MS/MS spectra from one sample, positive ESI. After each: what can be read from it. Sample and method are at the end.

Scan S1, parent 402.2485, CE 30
51.8971,320
66.8960,402
88.1122,999 C5H14N+
102.1279,449 C6H16N+
256.9018,383
Assignment: Tentative composition C20H36NO7+. This ion alone may not settle the call. (p = 0.81) The spectrum may be mixed. RT 4.7 min.

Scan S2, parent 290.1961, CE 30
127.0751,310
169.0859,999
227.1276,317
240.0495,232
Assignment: Tentative composition C14H28NO5+. This scan alone may not settle the call. Some main peaks are unassigned, so the spectrum may be mixed. The spectrum may be mixed. RT 4.7 min.

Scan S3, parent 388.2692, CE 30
51.9257,182
66.9060,159
88.1120,999 C5H14N+
95.9010,166
122.0604,186 C7H8NO+
287.3595,200
363.8758,210
Assignment: Tentative composition C20H38NO6+. (p = 0.58) The spectrum may be mixed. RT 4.7 min.

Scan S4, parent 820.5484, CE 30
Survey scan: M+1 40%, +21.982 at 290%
86.0964,46 C5H12N+
184.0730,999 C5H15NO4P+
185.0764,104
Assignment: Likely the lipid PC 38:7;O (C46H78NO9P, [M+H]+). (p = 0.88). RT 4.7 min.

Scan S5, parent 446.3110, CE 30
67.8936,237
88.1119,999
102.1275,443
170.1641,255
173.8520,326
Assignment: By mass alone: 102.1275 C6H16N+, 88.1119 C5H14N+. No confident formula. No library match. The spectrum may be mixed. RT 4.7 min.

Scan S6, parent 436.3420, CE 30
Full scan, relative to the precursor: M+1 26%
51.0525,43
71.0855,170 C5H11+
149.0230,999 C8H5O3+
167.0339,155 C8H7O4+
Assignment: C26H46NO4+; most likely C26H42O4 as [M+NH4]+. No structure assigned. (p = 0.93). RT 4.7 min.
Chance of each structure for C26H42O4 [M+NH4]+: Dinonyl phthalate, CCCCCCCCCOC(=O)c1ccccc1C(=O)OCCCCCCCCC 11% | Octyl decyl phthalate, CCCCCCCCCCOC(=O)c1ccccc1C(=O)OCCCCCCCC 5% | 1-O-heptyl 2-O-undecyl benzene-1,2-dicarboxylate, CCCCCCCCCCCOC(=O)c1ccccc1C(=O)OCCCCCCC 4% | bis(2-ethylheptyl) benzene-1,2-dicarboxylate, CCCCCC(CC)COC(=O)c1ccccc1C(=O)OCC(CC)CCCCC 3% | other 77%

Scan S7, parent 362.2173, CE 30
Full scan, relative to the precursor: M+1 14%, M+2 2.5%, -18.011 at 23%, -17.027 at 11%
74.0965,612
83.0806,472
85.0653,522 C5H9O+
97.0645,853 C6H9O+
99.0447,999 C5H7O2+
113.0594,450 C6H9O2+
283.2632,750
Assignment: The ion is C17H32NO7+. This scan alone may not settle the call. (p = 0.92). RT 4.7 min.

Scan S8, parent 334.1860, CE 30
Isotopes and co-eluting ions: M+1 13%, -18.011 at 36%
59.0491,298 C3H7O+
91.8663,305
97.0646,999 C6H9O+
101.0596,551 C5H9O2+
111.0438,342 C6H7O2+
111.0798,355 C7H11O+
113.0596,742 C6H9O2+
115.0751,743 C6H11O2+
123.0811,357 C8H11O+
187.9740,328
Assignment: C15H28NO7+; most likely C15H24O7 as [M+NH4]+. No structure assigned. (p = 0.76). RT 4.7 min.

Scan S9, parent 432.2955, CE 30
59.0603,376
88.1121,758 C5H14N+
119.0852,267 C9H11+
159.0645,999 C7H11O4+
247.0524,229
337.3044,214
355.2848,757
386.3409,354
Assignment: Tentative composition C22H42NO7+. This scan alone may not settle the call. (p = 0.84) The spectrum may be mixed. RT 4.7 min.

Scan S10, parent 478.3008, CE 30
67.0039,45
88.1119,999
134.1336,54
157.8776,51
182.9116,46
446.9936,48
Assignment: By mass alone: 88.1119 C5H14N+. Candidate ion formulas, none certain: C23H44NO9+, score 0.22. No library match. The spectrum may be mixed. RT 4.7 min.

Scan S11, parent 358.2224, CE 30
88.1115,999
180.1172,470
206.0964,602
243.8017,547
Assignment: Tentative composition C18H32NO6+. This scan alone may not settle the call. Some main peaks are unassigned, so the spectrum may be mixed. The spectrum may be mixed. RT 4.7 min.

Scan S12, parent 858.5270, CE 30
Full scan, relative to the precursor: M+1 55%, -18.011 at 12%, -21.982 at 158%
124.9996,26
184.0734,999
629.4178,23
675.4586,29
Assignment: Tentative composition C46H78NNaO10P+. This ion alone may not settle the call. (p = 0.60). RT 4.7 min.

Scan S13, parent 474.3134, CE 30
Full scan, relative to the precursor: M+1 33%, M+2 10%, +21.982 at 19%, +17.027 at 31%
57.0691,59 C4H9+
88.1122,134 C5H14N+
279.0676,55
306.1248,186 C16H21NO3P+
362.1878,999 C20H29NO3P+
418.2514,305
474.3110,59 C28H45NO3P+ (precursor)
Assignment: Tentative composition C28H45NO3P+. This scan alone may not settle the call. (p = 0.71). RT 4.7 min.
Chance of each structure for C28H44NO3P [M+H]+: CC(C)(C)c1ccc(OP(N)(=O)Oc2ccc(C(C)(C)C)cc2C(C)(C)C)c(C(C)(C)C)c1 (in silico) 11% | other 89%

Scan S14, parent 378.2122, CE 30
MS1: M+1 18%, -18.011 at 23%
57.0334,759 C3H5O+
58.0278,434 C2H4NO+
97.0649,879 C6H9O+
99.0441,999 C5H7O2+
Assignment: Tentative composition C17H32NO8+. (p = 0.54). RT 4.7 min.

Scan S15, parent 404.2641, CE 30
88.1120,999 C5H14N+
97.1338,329
99.0443,406 C5H7O2+
102.1273,380 C6H16N+
133.8803,331
Assignment: Tentative composition C20H38NO7+. (p = 0.90) The spectrum may be mixed. RT 4.7 min.

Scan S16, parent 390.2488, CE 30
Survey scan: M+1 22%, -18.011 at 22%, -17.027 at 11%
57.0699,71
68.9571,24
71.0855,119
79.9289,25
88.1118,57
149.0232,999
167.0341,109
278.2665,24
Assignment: By mass alone: 88.1118 C5H14N+, 71.0855 C5H11+, 57.0699 C4H9+. No confident formula. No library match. RT 4.7 min.

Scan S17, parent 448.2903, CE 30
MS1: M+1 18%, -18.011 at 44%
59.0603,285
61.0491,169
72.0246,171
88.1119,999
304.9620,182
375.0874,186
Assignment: By mass alone: 88.1119 C5H14N+, 59.0603 C2H7N2+. No confident formula. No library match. RT 4.7 min.

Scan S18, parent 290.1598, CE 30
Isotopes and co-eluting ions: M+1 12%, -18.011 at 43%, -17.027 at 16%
81.9807,200
127.0753,317 C7H11O2+
167.1078,280
169.0856,999 C9H13O3+
184.0010,191
Assignment: Tentative composition C13H24NO6+. (p = 0.53). RT 4.7 min.
Chance of each structure for C13H23NO6 [M+H]+: diethyl 2-[(2S)-4-methyl-1-nitropentan-2-yl]propanedioate, CCOC(=O)C(C(=O)OCC)C(CC(C)C)C[N+](=O)[O-] 26% | other 74%

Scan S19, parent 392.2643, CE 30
57.0698,130 C4H9+
71.0854,161 C5H11+
72.0887,41
88.1117,47 C5H14N+
97.0647,32
99.0440,26
113.0593,23
149.0232,999 C8H5O3+
150.0264,458
167.0338,110 C8H7O4+
168.0378,58
Assignment: Tentative composition C19H38NO7+. This ion alone may not settle the call. (p = 0.71) The spectrum may be mixed. RT 4.7 min.

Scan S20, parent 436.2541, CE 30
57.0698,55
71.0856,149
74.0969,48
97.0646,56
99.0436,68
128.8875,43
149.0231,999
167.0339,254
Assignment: By mass alone: 99.0436 C5H7O2+, 97.0646 C6H9O+, 71.0856 C5H11+, 57.0698 C4H9+. No confident formula. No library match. The spectrum may be mixed. RT 4.7 min.

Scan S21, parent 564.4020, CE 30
88.1117,999 C5H14N+
184.0730,980 C5H15NO4P+
217.1317,492
282.0077,530
545.7761,449
Assignment: Likely the lipid PC O-21:1 (C29H58NO7P, [M+H]+). (p = 0.71) The spectrum may be mixed. RT 4.7 min.

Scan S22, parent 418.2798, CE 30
59.0604,420
88.1121,999 C5H14N+
99.0442,440 C5H7O2+
102.1279,545 C6H16N+
109.0648,517 C7H9O+
Assignment: Tentative composition C21H40NO7+. This scan alone may not settle the call. (p = 0.88) The spectrum may be mixed. RT 4.7 min.

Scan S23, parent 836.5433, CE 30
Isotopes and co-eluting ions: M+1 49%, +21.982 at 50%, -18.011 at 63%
124.9994,21
184.0732,999 C5H15NO4P+
185.0761,21
Assignment: [M+H]+ of C46H78NO10P; a weak lead is CCCc1oc(CCCCCCCCC(=O)OCC(COP(=O)([O-])OCC[N+](C)(C)C)OC(=O)CCCC=CCC=CCC=CCC=CCCCCCO)c(C)c1C or something close to it. (p = 0.52). RT 4.7 min.

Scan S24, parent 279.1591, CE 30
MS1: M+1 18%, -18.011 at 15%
57.0698,37
137.0948,30
149.0232,999 C8H5O3+
233.8465,30
Assignment: C16H23O4+; most likely C16H22O4 as [M+H]+. No structure assigned. (p = 0.75). RT 4.7 min.
Chance of each structure for C16H22O4 [M+H]+: Dibutyl phthalate, CCCCOC(=O)c1ccccc1C(=O)OCCCC 32% | Diisobutyl phthalate, CC(C)COC(=O)c1ccccc1C(=O)OCC(C)C 6% | Octyl hydrogen phthalate, CCCCCCCCOC(=O)c1ccccc1C(=O)O 3% | other 59%

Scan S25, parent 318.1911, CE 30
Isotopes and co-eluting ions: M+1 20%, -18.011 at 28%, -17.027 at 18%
97.0645,999 C6H9O+
99.0439,833 C5H7O2+
101.0600,375 C5H9O2+
113.0592,415 C6H9O2+
115.0752,465 C6H11O2+
157.0867,619
205.9383,326
286.2716,355
314.1077,272
Assignment: C15H28NO6+; most likely C15H24O6 as [M+NH4]+. No structure assigned. (p = 0.89). RT 4.7 min.

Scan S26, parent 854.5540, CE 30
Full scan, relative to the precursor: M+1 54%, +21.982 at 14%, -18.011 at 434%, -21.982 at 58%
184.0732,999 C5H15NO4P+
185.0774,30
854.5513,28 C46H81NO11P+ (precursor)
Assignment: Tentative composition C46H81NO11P+. (p = 0.72). RT 4.7 min.

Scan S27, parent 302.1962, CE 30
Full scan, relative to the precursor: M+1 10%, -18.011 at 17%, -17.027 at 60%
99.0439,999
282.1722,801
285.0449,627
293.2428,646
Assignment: Tentative composition C15H28NO5+. RT 4.7 min.

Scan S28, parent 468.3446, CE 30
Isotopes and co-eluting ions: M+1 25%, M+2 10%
62.0601,572 C2H8NO+
88.1118,949 C5H14N+
89.0595,761
104.8877,693
133.0858,999
263.1845,574
Assignment: Tentative composition C23H51NO6P+. This scan alone may not settle the call. (p = 0.83). RT 4.7 min.

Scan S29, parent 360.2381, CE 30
88.1117,999 C5H14N+
97.0647,448 C6H9O+
99.0439,478 C5H7O2+
357.7525,494
Assignment: Tentative composition C18H34NO6+. This scan alone may not settle the call. (p = 0.88) The spectrum may be mixed. RT 4.7 min.

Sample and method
Species: Caenorhabditis elegans
Acquired on: Thermo Orbitrap ID-X Tribrid
Study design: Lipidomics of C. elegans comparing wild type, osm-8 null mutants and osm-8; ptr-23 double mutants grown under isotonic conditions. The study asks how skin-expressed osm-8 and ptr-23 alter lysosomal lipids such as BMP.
This injection: method: positive mode lipidomics, C18; medium: NGM plates with OP50, 51 mM NaCl; material: whole worms (day 1 adults); genotype: wild type; time: day 1 adult
Project: Soma to neuron communication links stress adaptation to stress avoidance behavior
